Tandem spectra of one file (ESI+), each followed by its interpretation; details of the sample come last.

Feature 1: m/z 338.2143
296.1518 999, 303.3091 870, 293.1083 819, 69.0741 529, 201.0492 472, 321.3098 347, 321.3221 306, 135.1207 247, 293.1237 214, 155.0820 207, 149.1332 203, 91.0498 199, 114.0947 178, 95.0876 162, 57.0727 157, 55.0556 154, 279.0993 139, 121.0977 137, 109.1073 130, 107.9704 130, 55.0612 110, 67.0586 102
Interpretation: Fragments with one fitting formula: 149.1332 C11H17+. Formula: undetermined. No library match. tR 38.7 min.

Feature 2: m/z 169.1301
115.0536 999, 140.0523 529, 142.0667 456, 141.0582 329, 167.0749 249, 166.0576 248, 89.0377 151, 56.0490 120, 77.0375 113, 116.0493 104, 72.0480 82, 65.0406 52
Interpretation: Formula: undetermined. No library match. tR 38.8 min.

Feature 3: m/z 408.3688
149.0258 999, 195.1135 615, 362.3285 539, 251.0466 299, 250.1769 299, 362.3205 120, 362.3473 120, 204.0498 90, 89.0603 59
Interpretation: Mass differences fit C2H6O to 362.3285. Fragments with one fitting formula: 89.0603 C4H9O2+. Formula: undetermined. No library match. tR 38.8 min.

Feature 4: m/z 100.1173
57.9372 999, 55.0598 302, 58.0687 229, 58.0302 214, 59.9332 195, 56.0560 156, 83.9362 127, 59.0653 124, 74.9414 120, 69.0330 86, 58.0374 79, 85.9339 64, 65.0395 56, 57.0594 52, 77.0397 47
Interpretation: Mass differences fit C2H7N to 55.0598. Formula: undetermined. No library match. tR 38.8 min.

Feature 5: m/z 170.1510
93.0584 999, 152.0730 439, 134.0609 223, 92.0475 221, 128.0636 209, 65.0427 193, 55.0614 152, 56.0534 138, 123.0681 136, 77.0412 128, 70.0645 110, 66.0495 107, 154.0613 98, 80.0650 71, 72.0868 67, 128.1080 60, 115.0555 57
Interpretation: Formula: undetermined. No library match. tR 38.8 min.

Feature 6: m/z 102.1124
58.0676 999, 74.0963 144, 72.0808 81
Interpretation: Formula: undetermined. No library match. tR 38.9 min.

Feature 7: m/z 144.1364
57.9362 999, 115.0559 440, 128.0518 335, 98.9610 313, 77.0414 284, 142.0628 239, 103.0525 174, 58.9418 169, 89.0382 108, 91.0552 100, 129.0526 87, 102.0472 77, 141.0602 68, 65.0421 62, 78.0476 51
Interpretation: Formula: undetermined. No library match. tR 38.9 min.

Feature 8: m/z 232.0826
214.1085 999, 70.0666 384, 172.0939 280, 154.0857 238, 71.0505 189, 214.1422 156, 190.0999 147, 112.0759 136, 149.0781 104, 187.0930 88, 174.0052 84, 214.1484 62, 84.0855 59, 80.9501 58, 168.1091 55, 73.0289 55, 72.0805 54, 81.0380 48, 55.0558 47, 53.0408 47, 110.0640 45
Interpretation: Fragments with one fitting formula: 73.0289 C3H5O2+, 72.0805 C4H10N+. Formula: undetermined. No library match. tR 39.0 min.

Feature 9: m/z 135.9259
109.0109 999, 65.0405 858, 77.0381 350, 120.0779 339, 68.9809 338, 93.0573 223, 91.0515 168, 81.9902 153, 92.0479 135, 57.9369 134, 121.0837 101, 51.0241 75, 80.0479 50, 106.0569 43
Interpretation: Formula: undetermined. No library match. tR 39.0 min.

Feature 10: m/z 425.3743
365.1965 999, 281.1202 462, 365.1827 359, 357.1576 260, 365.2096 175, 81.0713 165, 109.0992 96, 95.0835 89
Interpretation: Ion formula probably C25H49N2O3+. The call may need more than this one scan. tR 39.0 min.

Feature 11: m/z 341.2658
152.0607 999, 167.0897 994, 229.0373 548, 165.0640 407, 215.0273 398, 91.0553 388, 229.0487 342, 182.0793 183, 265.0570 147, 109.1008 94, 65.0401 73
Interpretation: Fragments with one fitting formula: 109.1008 C8H13+, 91.0553 C7H7+. Commonly read as 91.0553 (benzyl or tropylium), though other structures fit. Formula: undetermined. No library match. tR 39.0 min.

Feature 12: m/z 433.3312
149.0222 999 [C8H5O3+], 121.0316 119, 120.0900 41
Interpretation: Ion formula probably C27H45O4+. Confidence 0.68. tR 39.1 min.
Chance of each structure for C27H44O4 [M+H]+: 2-O-decyl 1-O-nonyl benzene-1,2-dicarboxylate, CCCCCCCCCCOC(=O)c1ccccc1C(=O)OCCCCCCCCC 10%; something else 90%

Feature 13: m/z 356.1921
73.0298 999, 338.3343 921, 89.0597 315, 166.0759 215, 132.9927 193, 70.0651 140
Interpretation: Fragments with one fitting formula: 89.0597 C4H9O2+, 70.0651 C4H8N+. Commonly read as 89.0597 (polyethylene glycol unit), though other structures fit. Formula: undetermined. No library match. tR 39.2 min.

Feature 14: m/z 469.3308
469.3288 999 [C28H46NaO4+ precursor], 329.1734 162 [C18H26NaO4+], 177.1043 44
Interpretation: Ion formula probably C28H46NaO4+. This scan alone may not settle the call. Confidence 0.74. tR 39.2 min.
Chance of each structure for C28H46O4 [M+Na]+: bis(2-propylheptyl) benzene-1,2-dicarboxylate, CCCCCC(CCC)COC(=O)c1ccccc1C(=O)OCC(CCC)CCCCC 6%; bis(5-methyl-2-propan-2-ylhexyl) benzene-1,2-dicarboxylate, CC(C)CCC(COC(=O)c1ccccc1C(=O)OCC(CCC(C)C)C(C)C)C(C)C 5%; bis(3,7-dimethyloctyl) benzene-1,2-dicarboxylate, CC(C)CCCC(C)CCOC(=O)c1ccccc1C(=O)OCCC(C)CCCC(C)C 4%; Didecyl phthalate, CCCCCCCCCCOC(=O)c1ccccc1C(=O)OCCCCCCCCCC 3%; something else 82%

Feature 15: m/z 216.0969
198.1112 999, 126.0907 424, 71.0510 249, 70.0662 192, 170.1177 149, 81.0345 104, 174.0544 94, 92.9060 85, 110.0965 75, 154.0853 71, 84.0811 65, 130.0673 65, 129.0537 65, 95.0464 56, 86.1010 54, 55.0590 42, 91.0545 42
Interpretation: Fragments with one fitting formula: 84.0811 C5H10N+. Formula: undetermined. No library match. tR 39.2 min.

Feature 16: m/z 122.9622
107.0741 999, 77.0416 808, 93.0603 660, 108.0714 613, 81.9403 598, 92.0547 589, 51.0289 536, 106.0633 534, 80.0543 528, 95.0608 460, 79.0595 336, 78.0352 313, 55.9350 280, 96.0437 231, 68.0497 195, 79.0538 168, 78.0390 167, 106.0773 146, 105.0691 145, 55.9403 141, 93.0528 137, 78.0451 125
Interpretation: Formula: undetermined. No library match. tR 39.3 min.

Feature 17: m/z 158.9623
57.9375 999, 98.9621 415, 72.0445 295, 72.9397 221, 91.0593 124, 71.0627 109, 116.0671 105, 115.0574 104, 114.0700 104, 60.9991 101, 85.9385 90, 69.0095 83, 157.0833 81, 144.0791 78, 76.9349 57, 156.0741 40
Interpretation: Formula: undetermined. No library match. tR 39.3 min.

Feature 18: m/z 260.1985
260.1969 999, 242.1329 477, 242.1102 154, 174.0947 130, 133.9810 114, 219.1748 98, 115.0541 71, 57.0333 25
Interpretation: Fragments with one fitting formula: 57.0333 C3H5O+. Formula: undetermined. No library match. tR 39.3 min.

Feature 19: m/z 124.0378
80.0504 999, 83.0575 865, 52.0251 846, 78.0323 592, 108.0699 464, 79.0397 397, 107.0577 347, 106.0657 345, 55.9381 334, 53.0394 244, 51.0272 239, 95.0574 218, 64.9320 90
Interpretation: Mass differences fit CH2O2 to 78.0323. Fragments with one fitting formula: 79.0397 C2H7O3+, 53.0394 C4H5+. Formula: undetermined. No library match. tR 39.3 min.

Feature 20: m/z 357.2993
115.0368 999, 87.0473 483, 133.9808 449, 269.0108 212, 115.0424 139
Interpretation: Ion formula probably C21H41O4+. tR 39.4 min.

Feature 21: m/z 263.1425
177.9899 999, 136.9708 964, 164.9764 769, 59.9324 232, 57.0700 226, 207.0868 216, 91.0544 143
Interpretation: Fragments with one fitting formula: 91.0544 C7H7+, 57.0700 C4H9+. Formula: undetermined. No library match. tR 39.5 min.

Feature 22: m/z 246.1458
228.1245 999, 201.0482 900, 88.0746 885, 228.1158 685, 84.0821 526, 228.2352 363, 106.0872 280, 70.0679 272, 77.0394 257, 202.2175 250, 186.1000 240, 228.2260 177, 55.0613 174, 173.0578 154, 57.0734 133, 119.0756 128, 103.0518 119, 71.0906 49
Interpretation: Fragments with one fitting formula: 106.0872 C4H12NO2+, 88.0746 C4H10NO+, 77.0394 C6H5+. Formula: undetermined. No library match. tR 39.6 min.

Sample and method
Source given for the study: vinegar
Mass spectrometer: Agilent 5977B,  TripleTOF5600
Material: commercial vinegar
Project: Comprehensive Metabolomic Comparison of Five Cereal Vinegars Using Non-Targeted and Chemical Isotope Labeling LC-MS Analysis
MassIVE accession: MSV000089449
